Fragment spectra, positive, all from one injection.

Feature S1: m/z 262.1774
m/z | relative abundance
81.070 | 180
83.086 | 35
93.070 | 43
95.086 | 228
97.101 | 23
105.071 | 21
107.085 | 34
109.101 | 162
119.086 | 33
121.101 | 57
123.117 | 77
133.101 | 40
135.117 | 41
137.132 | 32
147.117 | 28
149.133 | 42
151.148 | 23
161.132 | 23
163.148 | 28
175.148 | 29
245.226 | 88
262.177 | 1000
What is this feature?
Low-mass fragments fit 163.148 C12H19+, 151.148 C11H19+, 149.133 C11H17+, 137.132 C10H17+, 109.101 C8H13+, 107.085 C8H11+, 97.101 C7H13+, 95.086 C7H11+, 93.070 C7H9+, 83.086 C6H11+, 81.070 C6H9+. No formula scored well. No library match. tR 7.0 min.

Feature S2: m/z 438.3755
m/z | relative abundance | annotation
81.070 | 71 | C6H9+
83.086 | 35 | 
85.029 | 1000 | C4H5O2+
86.032 | 51 | 
89.060 | 793 | 
90.063 | 41 | 
95.086 | 103 | C7H11+
97.101 | 35 | 
109.101 | 92 | C8H13+
123.117 | 40 | 
133.086 | 598 | 
134.089 | 48 | 
151.097 | 49 | C6H15O4+
177.112 | 83 | 
195.122 | 44 | C8H19O5+
239.149 | 631 | C10H23O6+
240.152 | 91 | 
277.252 | 56 | 
340.322 | 46 | C21H42NO2+ loss of C2H10O4
379.284 | 219 | 
380.288 | 64 | 
Identity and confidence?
Tentatively 2-[2-[2-[2-(2-tridecoxyethoxy)ethoxy]ethoxy]ethoxy]ethanol, CCCCCCCCCCCCCOCCOCCOCCOCCOCCO or a related isomer (C23H48O6, [M+NH4]+). Confidence 0.50. tR 7.0 min.
Candidates for C23H48O6 [M+NH4]+, with the chance of each: 2-[2-[2-[2-(2-tridecoxyethoxy)ethoxy]ethoxy]ethoxy]ethanol, CCCCCCCCCCCCCOCCOCCOCCOCCOCCO, p=28% | CCCCCCCCCCCC(C)OCCOCCOCCOCCOCCO (in silico), p=3% | other, p=69%

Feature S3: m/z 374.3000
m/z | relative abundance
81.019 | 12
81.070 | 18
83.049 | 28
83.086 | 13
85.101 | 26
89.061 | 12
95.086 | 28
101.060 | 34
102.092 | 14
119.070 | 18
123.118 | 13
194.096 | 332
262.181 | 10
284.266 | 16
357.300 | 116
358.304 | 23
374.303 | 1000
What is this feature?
Low-mass fragments fit 119.070 C5H11O3+, 95.086 C7H11+, 85.101 C6H13+, 83.049 C5H7O+, 81.070 C6H9+. No formula scored well. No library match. tR 7.0 min.

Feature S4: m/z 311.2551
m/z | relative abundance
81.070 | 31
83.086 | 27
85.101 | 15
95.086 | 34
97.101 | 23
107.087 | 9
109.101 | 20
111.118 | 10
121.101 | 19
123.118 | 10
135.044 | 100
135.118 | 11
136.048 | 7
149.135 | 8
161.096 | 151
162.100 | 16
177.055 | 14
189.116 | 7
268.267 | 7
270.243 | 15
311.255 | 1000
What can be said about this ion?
Ion formula C17H36NaO3+; adduct and structure open. This ion alone may not settle the call. tR 7.0 min.

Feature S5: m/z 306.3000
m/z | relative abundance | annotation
89.060 | 552 | 
90.063 | 30 | 
107.070 | 1000 | C4H11O3+
108.074 | 52 | 
149.023 | 157 | 
What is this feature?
Tentatively 2-(2-tridecoxyethoxy)ethanol, CCCCCCCCCCCCCOCCOCCO or a related isomer (C17H36O3, [M+NH4]+). Confidence 0.63. tR 7.0 min.
Candidates for C17H36O3 [M+NH4]+, with the chance of each: 2-(2-tridecoxyethoxy)ethanol, CCCCCCCCCCCCCOCCOCCO, p=63% | other, p=37%

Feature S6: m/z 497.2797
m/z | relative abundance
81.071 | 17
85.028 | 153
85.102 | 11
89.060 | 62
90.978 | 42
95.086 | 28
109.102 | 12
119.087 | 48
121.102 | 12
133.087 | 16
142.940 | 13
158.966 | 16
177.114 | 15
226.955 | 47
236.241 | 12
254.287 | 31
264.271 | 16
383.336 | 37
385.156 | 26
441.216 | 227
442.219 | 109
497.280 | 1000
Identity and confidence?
Ion formula C28H43NaO4P+; adduct and structure open. This ion alone may not settle the call. tR 7.0 min.

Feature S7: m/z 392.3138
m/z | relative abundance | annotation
81.019 | 58 | 
89.060 | 98 | 
94.026 | 33 | 
133.086 | 66 | 
149.023 | 51 | 
192.136 | 34 | 
195.123 | 149 | 
262.177 | 1000 | C14H25NNaO2+
263.181 | 184 | 
374.303 | 48 | C22H41NNaO2+ loss of H2O
392.314 | 91 | C22H43NNaO3+ precursor
Which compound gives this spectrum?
Best ion formula, uncertain: C22H43NNaO3+. Confidence 0.51. tR 7.0 min.

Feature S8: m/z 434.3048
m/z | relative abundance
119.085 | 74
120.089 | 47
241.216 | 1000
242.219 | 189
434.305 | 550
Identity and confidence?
Low-mass fragments fit 119.085 C9H11+. Tentative formulas, best first: C29H40NO2+, score 0.43. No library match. tR 7.0 min.

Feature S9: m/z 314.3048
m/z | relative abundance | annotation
76.076 | 70 | C3H10NO+
81.070 | 187 | C6H9+
83.086 | 137 | C6H11+
85.101 | 398 | C6H13+
95.086 | 328 | C7H11+
97.101 | 134 | C7H13+
99.118 | 33 | C7H15+
107.086 | 42 | C8H11+
109.101 | 185 | C8H13+
111.118 | 44 | 
121.103 | 36 | 
123.117 | 86 | 
135.118 | 39 | 
137.132 | 53 | C10H17+
203.068 | 50 | 
254.248 | 63 | C16H32NO+ loss of C3H8O
272.295 | 111 | C17H38NO+ loss of C2H2O
275.244 | 59 | 
296.294 | 230 | C19H38NO+ loss of H2O
297.277 | 546 | 
298.282 | 158 | 
314.305 | 1000 | C19H40NO2+ precursor
Best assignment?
Ion formula C19H40NO2+; adduct and structure open. Likely class: Organonitrogen compounds. Confidence 1.00. tR 7.0 min.

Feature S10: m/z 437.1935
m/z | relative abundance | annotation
81.070 | 33 | C6H9+
83.086 | 16 | C6H11+
85.029 | 306 | C4H5O2+
85.101 | 34 | C6H13+
89.060 | 323 | 
95.086 | 34 | C7H11+
97.102 | 18 | C7H13+
109.101 | 30 | C8H13+
133.086 | 230 | 
151.097 | 18 | C6H15O4+
177.112 | 37 | 
195.126 | 14 | 
239.149 | 175 | C10H23O6+
242.220 | 19 | 
243.222 | 17 | 
250.177 | 17 | 
277.252 | 20 | 
303.119 | 32 | C15H20NaO5+
376.326 | 16 | 
379.284 | 86 | 
421.352 | 60 | 
437.193 | 1000 | C24H30NaO6+ precursor
What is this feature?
Best ion formula, uncertain: C24H30NaO6+. This ion alone may not settle the call. Confidence 0.85. tR 7.0 min.

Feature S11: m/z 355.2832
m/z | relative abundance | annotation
81.070 | 168 | C6H9+
82.073 | 30 | 
83.086 | 73 | C6H11+
93.070 | 43 | C7H9+
95.086 | 195 | C7H11+
96.089 | 41 | 
97.101 | 65 | C7H13+
107.085 | 38 | C8H11+
109.101 | 115 | C8H13+
111.117 | 32 | C8H15+
119.085 | 48 | C9H11+
121.101 | 69 | 
123.117 | 77 | 
133.101 | 50 | C10H13+
135.117 | 45 | 
147.117 | 33 | C11H15+
149.133 | 31 | C11H17+
161.133 | 45 | C12H17+
245.226 | 109 | C18H29+
263.237 | 82 | C18H31O+ loss of C3H8O3
337.305 | 59 | 
355.282 | 1000 | C21H39O4+ precursor
Annotation?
Ion C21H39O4+, likely [M+H]+ of C21H38O4; structure open. Confidence 0.92. tR 7.0 min.

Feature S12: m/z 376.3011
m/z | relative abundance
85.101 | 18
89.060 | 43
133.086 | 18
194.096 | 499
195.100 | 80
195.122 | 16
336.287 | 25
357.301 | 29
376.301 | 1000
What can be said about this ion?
Low-mass fragments fit 89.060 C4H9O2+. Tentative formulas, best first: C27H38N+, score 0.22. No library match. tR 7.0 min.

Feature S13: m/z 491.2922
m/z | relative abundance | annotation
121.065 | 115 | C8H9O+
121.101 | 56 | 
140.068 | 54 | 
149.096 | 583 | C10H13O+
150.099 | 74 | 
205.159 | 131 | C14H21O+
251.046 | 153 | C12H12O4P+
267.041 | 522 | C12H12O5P+
268.045 | 77 | 
271.109 | 107 | C13H20O4P+
307.109 | 229 | C16H20O4P+
323.104 | 658 | C16H20O5P+
324.107 | 132 | 
363.172 | 380 | C20H28O4P+
379.167 | 1000 | C20H28O5P+
380.170 | 257 | 
419.234 | 190 | C24H36O4P+ loss of C4H8O
435.230 | 932 | C24H36O5P+ loss of C4H8
436.233 | 297 | 
447.347 | 86 | 
475.298 | 64 | 
491.291 | 274 | C28H44O5P+ precursor
Identity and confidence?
Ion C28H44O5P+, likely [M+H]+ of C28H43O5P; structure open. Confidence 0.75. tR 7.1 min.

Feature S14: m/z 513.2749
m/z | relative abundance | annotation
83.086 | 8 | C6H11+
95.086 | 7 | 
100.112 | 7 | 
101.072 | 11 | 
119.087 | 19 | C9H11+
183.046 | 10 | 
228.151 | 11 | 
245.154 | 8 | C16H21O2+
251.047 | 9 | 
254.249 | 7 | 
255.234 | 7 | 
272.262 | 20 | 
284.296 | 14 | 
307.106 | 96 | C14H21NaO4P+
308.115 | 20 | C14H22NaO4P+•
325.121 | 18 | C16H22O5P+
401.148 | 39 | C20H27NaO5P+
457.154 | 17 | 
457.211 | 187 | C24H35NaO5P+ loss of C4H8
458.217 | 68 | 
495.272 | 11 | 
513.275 | 1000 | C28H43NaO5P+ precursor
Annotation?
Ion C28H43NaO5P+, likely [M+Na]+ of C28H43O5P; structure open. This ion alone may not settle the call. Confidence 0.70. tR 7.1 min.

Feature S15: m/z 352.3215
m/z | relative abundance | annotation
79.054 | 79 | C6H7+
81.070 | 828 | C6H9+
83.049 | 97 | C5H7O+
83.086 | 262 | C6H11+
93.070 | 133 | C7H9+
95.086 | 919 | C7H11+
96.089 | 79 | 
97.101 | 175 | C7H13+
107.086 | 121 | C8H11+
109.101 | 609 | C8H13+
121.101 | 155 | 
123.117 | 299 | 
135.117 | 126 | 
137.132 | 146 | C10H17+
141.127 | 81 | C9H17O+
149.132 | 88 | C11H17+
153.127 | 78 | C10H17O+
161.132 | 79 | C12H17+
317.283 | 163 | C22H37O+ loss of H2O + NH3
335.294 | 1000 | C22H39O2+ loss of NH3
336.297 | 309 | 
352.321 | 271 | C22H42NO2+ precursor
Best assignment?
A weak lead: FA 22:3, C22H38O2, [M+NH4]+. Confidence 0.55. tR 7.1 min.

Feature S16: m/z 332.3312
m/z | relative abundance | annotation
81.070 | 84 | C6H9+
83.086 | 45 | C6H11+
85.101 | 69 | C6H13+
89.060 | 250 | 
91.054 | 424 | C7H7+
92.059 | 25 | 
95.085 | 111 | C7H11+
97.101 | 30 | C7H13+
109.101 | 70 | C8H13+
111.118 | 18 | C8H15+
119.087 | 34 | 
123.117 | 31 | 
133.086 | 49 | 
135.118 | 17 | 
151.097 | 109 | 
240.246 | 18 | 
240.268 | 234 | C16H34N+ loss of C7H8
241.273 | 42 | 
284.298 | 20 | 
313.279 | 43 | 
314.282 | 23 | 
332.331 | 1000 | C23H42N+ precursor
What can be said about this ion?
[M]+ of C23H42N; probably Benzyl-dimethyl-tetradecylammonium, CCCCCCCCCCCCCC[N+](C)(C)Cc1ccccc1 or a near isomer. Confidence 0.87. tR 7.1 min.
Candidates for C23H42N [M]+, with the chance of each: Benzyl-dimethyl-tetradecylammonium, CCCCCCCCCCCCCC[N+](C)(C)Cc1ccccc1, p=87% | other, p=13%

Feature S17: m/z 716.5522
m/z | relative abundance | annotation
87.044 | 85 | C4H7O2+
89.060 | 1000 | C4H9O2+
90.063 | 38 | 
133.086 | 762 | C6H13O3+
134.089 | 48 | 
177.112 | 211 | C8H17O4+
221.138 | 36 | 
447.347 | 39 | 
503.306 | 138 | C22H47O12+
504.309 | 39 | 
Best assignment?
Ion C36H78NO12+, likely [M+NH4]+ of C36H74O12; structure open. Confidence 0.77. tR 7.1 min.
Candidates for C36H74O12 [M+NH4]+, with the chance of each: CCCCCCCCCCCCCCOCCOCCOCCOCCOCCOCCOCCOCCOCCOCCOCCO, p=46% | other, p=54%

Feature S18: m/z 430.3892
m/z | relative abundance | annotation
98.096 | 71 | C6H12N+
107.086 | 85 | C8H11+
116.107 | 32 | 
119.086 | 1000 | C9H11+
129.055 | 43 | C6H9O3+
135.080 | 343 | C9H11O+
147.065 | 34 | 
156.138 | 99 | C9H18NO+
174.149 | 279 | C9H20NO2+
175.152 | 38 | 
281.138 | 34 | 
297.278 | 183 | C19H37O2+
298.282 | 45 | 
415.211 | 33 | 
430.389 | 281 | C25H52NO4+ precursor
Annotation?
Ion C25H52NO4+, likely [M+H]+ of C25H51NO4; structure open. Confidence 0.70. tR 7.1 min.
Candidates for C25H51NO4 [M+H]+, with the chance of each: CCCCCCCCCCCCCCCC(=O)OC(C)CN(CC(C)O)CC(C)O (in silico), p=17% | other, p=83%

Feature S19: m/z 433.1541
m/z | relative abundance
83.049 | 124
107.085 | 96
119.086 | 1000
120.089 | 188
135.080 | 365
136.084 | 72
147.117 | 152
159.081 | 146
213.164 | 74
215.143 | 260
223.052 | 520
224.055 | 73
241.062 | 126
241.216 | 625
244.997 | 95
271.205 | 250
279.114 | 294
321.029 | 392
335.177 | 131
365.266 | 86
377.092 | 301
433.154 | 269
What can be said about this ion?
Losses from the precursor: C4H8 to 377.092, H3PO4 to 335.177. Low-mass fragments fit 147.117 C11H15+, 119.086 C9H11+, 107.085 C8H11+, 83.049 C5H7O+. No formula scored well. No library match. tR 7.1 min.

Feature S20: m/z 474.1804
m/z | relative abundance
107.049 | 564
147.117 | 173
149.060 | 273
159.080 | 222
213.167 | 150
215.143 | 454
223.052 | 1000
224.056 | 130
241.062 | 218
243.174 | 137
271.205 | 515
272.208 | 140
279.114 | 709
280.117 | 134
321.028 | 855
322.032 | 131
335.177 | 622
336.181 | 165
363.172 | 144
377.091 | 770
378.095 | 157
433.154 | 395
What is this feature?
Low-mass fragments fit 147.117 C11H15+. No formula scored well. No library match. tR 7.1 min.

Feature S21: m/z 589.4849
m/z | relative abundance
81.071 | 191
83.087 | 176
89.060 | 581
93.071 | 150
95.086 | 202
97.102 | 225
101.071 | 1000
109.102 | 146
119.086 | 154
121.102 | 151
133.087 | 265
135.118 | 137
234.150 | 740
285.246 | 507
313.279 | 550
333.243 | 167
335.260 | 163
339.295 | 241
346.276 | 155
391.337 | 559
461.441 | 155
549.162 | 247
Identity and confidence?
Low-mass fragments fit 133.087 C6H13O3+, 119.086 C9H11+, 109.102 C8H13+, 101.071 C4H9N2O+, 97.102 C7H13+, 95.086 C7H11+, 93.071 C7H9+, 89.060 C4H9O2+, 81.071 C6H9+. Often a marker: 133.087 (polyethylene glycol unit), 89.060 (polyethylene glycol unit); isomers are possible. No formula scored well. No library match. tR 7.1 min.

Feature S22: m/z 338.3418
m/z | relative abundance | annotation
76.076 | 200 | C3H10NO+
81.070 | 663 | C6H9+
83.086 | 1000 | C6H11+
85.101 | 218 | C6H13+
95.086 | 814 | C7H11+
97.065 | 222 | C6H9O+
97.101 | 934 | C7H13+
107.085 | 283 | C8H11+
109.101 | 512 | C8H13+
111.080 | 195 | C7H11O+
111.117 | 404 | C8H15+
114.091 | 288 | C6H12NO+
121.101 | 362 | 
123.117 | 371 | 
135.117 | 410 | 
149.133 | 248 | C11H17+
163.148 | 187 | C12H19+
172.076 | 271 | 
298.273 | 196 | 
303.304 | 312 | C22H39+ loss of H2O + NH3
321.320 | 366 | 
338.342 | 999 | C22H44NO+ precursor
What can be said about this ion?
Ion C22H44NO+, likely [M+H]+ of C22H43NO; structure open. Confidence 0.96. tR 7.2 min.

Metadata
Organisms in the study include: Homo sapiens, Propionibacterium acnes
Mass spectrometer: Q Exactive
Preparation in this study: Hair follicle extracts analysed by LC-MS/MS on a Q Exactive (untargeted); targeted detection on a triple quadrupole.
Material: hair follicle extract
Data set: hair follicles propimycin detection
